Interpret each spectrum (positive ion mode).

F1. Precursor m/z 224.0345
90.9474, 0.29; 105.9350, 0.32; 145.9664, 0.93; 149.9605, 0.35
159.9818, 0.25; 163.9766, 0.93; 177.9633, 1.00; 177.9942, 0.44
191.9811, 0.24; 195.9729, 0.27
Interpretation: Reads as inorganic or metal-containing ion. Elutes at 646 s.

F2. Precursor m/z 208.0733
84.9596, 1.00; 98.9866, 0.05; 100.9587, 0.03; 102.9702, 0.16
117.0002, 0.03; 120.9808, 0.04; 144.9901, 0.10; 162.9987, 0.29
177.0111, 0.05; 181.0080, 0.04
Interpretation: Probably not a sample metabolite as such: calcium adduct ion, CaC6H15N3ONa+. Elutes at 643 s.

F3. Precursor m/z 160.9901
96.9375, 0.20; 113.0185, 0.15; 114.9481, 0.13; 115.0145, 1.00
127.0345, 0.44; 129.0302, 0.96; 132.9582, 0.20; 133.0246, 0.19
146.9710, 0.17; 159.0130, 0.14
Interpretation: Probably not a sample metabolite as such: magnesium adduct ion, MgC7H5OS+. Elutes at 644 s.

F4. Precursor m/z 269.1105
84.9598, 0.11; 105.0700, 0.20 [C8H9+]; 133.0648, 0.78; 165.0482, 1.00 [C8H9N2S+]
209.0667, 0.07; 222.9004, 0.11; 223.0818, 0.10; 227.0774, 0.07
240.9100, 0.17; 255.0287, 0.08
Interpretation: Best ion formula, uncertain: C16H17N2S+. Elutes at 640 s.
Structure candidates for C16H16N2S [M+H]+, most likely first: Cc1cccc2cn(C(C)c3ccccc3)c(=S)n12: 0.10; something else: 0.90

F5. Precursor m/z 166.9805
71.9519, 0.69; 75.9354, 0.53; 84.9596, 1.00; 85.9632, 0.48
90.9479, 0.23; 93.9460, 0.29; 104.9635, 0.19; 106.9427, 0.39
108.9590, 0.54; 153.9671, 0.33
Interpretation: Reads as inorganic or metal-containing ion. Elutes at 640 s.

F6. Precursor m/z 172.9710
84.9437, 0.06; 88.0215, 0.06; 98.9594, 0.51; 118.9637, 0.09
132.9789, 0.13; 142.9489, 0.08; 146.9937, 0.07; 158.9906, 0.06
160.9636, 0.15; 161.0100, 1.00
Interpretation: Reads as inorganic or metal-containing ion. Elutes at 637 s.

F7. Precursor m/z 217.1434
55.0545, 0.09 [C4H7+]; 83.0855, 0.15 [C6H11+]; 97.1011, 0.56 [C7H13+]; 107.0854, 0.23 [C8H11+]
125.0960, 1.00 [C8H13O+]; 135.0803, 0.21 [C9H11O+]; 153.0909, 0.21 [C9H13O2+]; 157.1220, 0.12 [C9H17O2+]
203.0163, 0.06; 203.1275, 0.81 [C10H19O4+]
Interpretation: [M+H]+ of C11H20O4; a weak lead is Dimethyl azelate, COC(=O)CCCCCCCC(=O)OC or something close to it. Class: Fatty Acyls. Elutes at 637 s.
Structure candidates for C11H20O4 [M+H]+, most likely first: Dimethyl azelate, COC(=O)CCCCCCCC(=O)OC: 0.41; 10-Methoxy-10-oxodecanoic acid, COC(=O)CCCCCCCCC(=O)O: 0.04; something else: 0.55

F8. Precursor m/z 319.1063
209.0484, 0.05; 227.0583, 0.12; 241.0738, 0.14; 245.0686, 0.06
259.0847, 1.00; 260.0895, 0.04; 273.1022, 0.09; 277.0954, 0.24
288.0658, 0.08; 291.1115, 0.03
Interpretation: Neutral losses: C2H2O to 277.0954, C2H4O2 to 259.0847. No formula scored well. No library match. Elutes at 639 s.

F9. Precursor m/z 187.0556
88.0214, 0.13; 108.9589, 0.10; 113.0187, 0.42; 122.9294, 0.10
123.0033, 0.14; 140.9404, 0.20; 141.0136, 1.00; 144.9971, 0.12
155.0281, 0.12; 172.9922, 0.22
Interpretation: Neutral losses: C2H6O to 141.0136. No formula scored well. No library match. Elutes at 639 s.

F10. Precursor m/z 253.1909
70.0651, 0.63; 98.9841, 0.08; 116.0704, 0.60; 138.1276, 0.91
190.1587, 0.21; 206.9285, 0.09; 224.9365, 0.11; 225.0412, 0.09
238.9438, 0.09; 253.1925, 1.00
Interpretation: Formula candidates: C14H25N2O2+, score 0.92. If right, neutral C14H24N2O2, [M+H]+. Assuming C14H25N2O2+: fragment formulas: 190.1587 C13H20N+, 138.1276 C9H16N+, 116.0704 C5H10NO2+, 70.0651 C4H8N+. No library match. Elutes at 644 s.

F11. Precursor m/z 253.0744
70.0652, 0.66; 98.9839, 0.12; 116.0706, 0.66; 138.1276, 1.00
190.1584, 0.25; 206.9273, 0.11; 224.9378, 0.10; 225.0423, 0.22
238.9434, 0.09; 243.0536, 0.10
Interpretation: Reads as siloxane background ion. This scan alone may not settle the call. Elutes at 643 s.

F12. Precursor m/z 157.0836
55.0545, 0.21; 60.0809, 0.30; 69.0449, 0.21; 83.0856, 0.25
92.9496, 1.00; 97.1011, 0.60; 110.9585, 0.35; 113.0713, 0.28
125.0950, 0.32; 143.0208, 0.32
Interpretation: Best ion formula, uncertain: C6H14NaO3+. The call may need more than this one scan. Elutes at 641 s.

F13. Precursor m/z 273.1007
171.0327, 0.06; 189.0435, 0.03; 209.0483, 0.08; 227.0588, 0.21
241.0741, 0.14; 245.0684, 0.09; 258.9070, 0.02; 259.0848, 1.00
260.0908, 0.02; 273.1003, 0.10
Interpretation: Reads as metal adduct ion. Elutes at 638 s.

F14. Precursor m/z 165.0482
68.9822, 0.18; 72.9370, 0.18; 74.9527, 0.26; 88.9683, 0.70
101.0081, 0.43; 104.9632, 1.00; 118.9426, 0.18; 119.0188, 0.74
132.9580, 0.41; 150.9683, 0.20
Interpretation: Reads as inorganic or metal-containing ion. Elutes at 638 s.

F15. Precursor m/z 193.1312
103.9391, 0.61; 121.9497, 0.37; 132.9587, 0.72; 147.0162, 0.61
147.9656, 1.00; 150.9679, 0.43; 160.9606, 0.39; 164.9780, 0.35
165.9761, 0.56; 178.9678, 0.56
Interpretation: Reads as inorganic or metal-containing ion. Elutes at 640 s.

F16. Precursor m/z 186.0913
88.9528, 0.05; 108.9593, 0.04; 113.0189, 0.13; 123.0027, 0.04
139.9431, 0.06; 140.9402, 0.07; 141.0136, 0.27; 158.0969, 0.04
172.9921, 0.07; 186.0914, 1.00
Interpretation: Best ion formula, uncertain: C12H12NO+. The call may need more than this one scan. Elutes at 642 s.

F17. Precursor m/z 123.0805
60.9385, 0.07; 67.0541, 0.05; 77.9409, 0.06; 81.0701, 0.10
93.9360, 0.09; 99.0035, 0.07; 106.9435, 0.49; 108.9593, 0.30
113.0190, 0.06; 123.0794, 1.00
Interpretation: Ion C8H11O+, likely [M+H]+ of C8H10O; structure open. Elutes at 640 s.

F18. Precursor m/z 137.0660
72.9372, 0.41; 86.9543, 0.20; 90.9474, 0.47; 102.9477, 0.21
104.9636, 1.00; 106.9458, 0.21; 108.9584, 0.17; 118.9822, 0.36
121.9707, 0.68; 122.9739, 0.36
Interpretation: Reads as inorganic or metal-containing ion. Elutes at 646 s.

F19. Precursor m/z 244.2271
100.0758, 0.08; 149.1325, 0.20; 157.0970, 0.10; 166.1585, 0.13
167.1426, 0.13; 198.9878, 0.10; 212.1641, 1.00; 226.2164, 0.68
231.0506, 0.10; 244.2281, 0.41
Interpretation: Ion C14H30NO2+, likely [M+H]+ of C14H29NO2; structure open. Elutes at 646 s.

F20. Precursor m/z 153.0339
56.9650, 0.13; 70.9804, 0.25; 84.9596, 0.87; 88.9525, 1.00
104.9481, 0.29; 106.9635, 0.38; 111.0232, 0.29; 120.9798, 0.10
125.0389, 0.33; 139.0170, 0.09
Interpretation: Neutral losses: CO to 125.0389, C2H2O to 111.0232. No formula scored well. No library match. Elutes at 645 s.

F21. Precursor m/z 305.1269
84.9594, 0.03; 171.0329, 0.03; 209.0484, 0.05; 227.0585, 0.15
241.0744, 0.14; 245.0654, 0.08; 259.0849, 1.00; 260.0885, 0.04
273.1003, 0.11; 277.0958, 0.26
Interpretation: Neutral losses: C2H4 to 277.0958, CH4O to 273.1003, C2H6O to 259.0849. No formula scored well. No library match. Elutes at 639 s.

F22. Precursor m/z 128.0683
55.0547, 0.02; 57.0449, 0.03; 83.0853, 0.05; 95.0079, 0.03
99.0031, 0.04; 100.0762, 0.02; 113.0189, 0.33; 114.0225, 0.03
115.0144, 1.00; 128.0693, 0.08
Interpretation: The ion is C4H11NNaO2+. This ion alone may not settle the call. Much of the strong signal is not assigned to this ion. Elutes at 641 s.

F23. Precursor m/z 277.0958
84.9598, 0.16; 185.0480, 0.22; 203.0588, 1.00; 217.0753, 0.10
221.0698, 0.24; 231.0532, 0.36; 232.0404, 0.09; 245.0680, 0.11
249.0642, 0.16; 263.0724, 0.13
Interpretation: Reads as metal adduct ion. Elutes at 637 s.

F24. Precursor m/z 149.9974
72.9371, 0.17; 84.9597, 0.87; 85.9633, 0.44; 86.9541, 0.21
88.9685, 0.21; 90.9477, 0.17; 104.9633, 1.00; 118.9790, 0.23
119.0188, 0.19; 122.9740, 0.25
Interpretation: Reads as inorganic or metal-containing ion. Elutes at 646 s.

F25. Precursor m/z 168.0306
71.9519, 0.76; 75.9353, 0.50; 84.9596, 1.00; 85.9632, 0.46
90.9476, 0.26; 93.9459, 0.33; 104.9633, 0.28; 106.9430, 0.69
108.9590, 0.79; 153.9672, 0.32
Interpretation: Reads as inorganic or metal-containing ion. Elutes at 644 s.

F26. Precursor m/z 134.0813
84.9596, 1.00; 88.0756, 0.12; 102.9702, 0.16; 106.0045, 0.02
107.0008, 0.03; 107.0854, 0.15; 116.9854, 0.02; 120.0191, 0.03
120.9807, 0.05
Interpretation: Best ion formula, uncertain: C5H12NO3+. This ion alone may not settle the call. Much of the strong signal is not assigned to this ion. Elutes at 643 s.

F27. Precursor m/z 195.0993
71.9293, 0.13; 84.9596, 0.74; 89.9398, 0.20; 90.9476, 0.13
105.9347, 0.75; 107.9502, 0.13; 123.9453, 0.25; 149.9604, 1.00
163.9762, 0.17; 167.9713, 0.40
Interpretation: Reads as inorganic or metal-containing ion. Elutes at 638 s.

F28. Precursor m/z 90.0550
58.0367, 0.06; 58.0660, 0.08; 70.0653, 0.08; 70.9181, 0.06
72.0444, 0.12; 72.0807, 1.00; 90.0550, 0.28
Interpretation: The ion is C3H8NO2+. Elutes at 644 s.

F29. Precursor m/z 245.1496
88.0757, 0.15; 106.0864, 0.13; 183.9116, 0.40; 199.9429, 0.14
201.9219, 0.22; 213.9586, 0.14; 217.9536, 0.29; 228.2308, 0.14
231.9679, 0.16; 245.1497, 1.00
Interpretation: No formula scored well. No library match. Elutes at 641 s.

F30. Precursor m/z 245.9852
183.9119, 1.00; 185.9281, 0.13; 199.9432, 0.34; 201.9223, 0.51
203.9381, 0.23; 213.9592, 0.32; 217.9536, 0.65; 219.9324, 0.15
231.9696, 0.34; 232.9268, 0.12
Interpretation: Reads as inorganic or metal-containing ion. Elutes at 638 s.

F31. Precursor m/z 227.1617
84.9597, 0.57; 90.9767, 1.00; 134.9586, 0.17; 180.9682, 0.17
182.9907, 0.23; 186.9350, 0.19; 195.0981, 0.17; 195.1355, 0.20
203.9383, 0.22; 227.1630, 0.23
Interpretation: Neutral losses: CH4O to 195.1355. No formula scored well. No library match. Elutes at 646 s.

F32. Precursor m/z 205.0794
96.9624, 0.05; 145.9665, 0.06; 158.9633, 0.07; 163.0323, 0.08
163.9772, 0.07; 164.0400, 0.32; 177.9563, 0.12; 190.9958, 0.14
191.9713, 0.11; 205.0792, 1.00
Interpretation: Best ion formula, uncertain: C11H13N2S+. The call may need more than this one scan. Elutes at 641 s.

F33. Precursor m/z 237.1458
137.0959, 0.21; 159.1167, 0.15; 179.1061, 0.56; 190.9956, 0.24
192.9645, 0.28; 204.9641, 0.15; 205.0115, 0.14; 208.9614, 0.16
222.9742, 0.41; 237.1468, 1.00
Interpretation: Best ion formula, uncertain: C12H22NaO3+. This ion alone may not settle the call. Elutes at 644 s.

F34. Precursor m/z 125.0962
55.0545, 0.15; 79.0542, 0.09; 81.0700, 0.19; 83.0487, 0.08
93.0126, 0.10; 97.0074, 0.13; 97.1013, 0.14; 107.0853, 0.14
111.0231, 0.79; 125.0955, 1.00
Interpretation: The ion is C8H13O+. Elutes at 638 s.

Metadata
Organism or sample type: Mus musculus
Instrument: Q Exactive HF
This injection: material: pancreatic islets
Dataset: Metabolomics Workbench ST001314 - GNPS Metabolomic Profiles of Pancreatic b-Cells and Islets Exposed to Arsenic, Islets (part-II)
